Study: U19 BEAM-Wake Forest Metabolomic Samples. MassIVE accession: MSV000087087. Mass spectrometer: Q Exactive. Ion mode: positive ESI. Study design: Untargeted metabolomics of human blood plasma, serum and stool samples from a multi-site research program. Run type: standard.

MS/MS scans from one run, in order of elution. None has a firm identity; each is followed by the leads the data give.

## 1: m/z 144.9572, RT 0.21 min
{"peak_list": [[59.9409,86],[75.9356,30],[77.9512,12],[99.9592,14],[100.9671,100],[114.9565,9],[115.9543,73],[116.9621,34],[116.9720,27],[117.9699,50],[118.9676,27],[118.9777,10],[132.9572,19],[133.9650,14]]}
Likely inorganic or metal-containing ion.

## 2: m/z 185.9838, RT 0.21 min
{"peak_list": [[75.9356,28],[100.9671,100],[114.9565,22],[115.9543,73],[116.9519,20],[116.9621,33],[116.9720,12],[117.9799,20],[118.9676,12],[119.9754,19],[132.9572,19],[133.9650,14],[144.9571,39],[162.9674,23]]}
Likely inorganic or metal-containing ion.

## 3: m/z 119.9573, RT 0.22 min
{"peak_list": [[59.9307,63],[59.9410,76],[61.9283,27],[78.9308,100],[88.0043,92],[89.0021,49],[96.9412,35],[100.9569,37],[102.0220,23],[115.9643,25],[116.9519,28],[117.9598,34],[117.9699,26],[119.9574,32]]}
Likely inorganic or metal-containing ion.

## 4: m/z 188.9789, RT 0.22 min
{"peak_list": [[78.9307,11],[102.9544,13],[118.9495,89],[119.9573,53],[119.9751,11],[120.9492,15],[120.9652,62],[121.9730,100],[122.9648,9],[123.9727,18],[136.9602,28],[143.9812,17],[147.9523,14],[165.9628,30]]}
Likely inorganic or metal-containing ion.

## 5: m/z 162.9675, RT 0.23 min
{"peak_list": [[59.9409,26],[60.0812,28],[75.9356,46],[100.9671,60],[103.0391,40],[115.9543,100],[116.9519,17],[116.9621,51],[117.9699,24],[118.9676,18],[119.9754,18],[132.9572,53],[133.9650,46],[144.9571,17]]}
Likely inorganic or metal-containing ion.

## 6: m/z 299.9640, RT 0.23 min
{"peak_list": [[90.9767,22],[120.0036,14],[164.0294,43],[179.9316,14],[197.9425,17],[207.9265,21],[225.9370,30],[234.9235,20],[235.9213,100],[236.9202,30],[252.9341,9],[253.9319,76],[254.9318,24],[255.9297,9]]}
Likely inorganic or metal-containing ion. A better scan would help confirm this.

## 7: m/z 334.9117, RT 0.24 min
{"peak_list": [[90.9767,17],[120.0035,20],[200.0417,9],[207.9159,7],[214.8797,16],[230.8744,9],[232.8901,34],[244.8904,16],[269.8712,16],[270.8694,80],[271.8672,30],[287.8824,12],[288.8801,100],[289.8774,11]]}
Likely inorganic or metal-containing ion.

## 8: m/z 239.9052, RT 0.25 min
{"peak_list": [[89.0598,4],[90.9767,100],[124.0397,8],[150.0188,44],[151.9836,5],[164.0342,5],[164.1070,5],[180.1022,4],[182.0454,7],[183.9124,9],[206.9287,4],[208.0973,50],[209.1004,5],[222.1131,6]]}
Best ion formula, uncertain: C7HCl2NNaOS+. Much of the strong signal is not assigned to this ion.
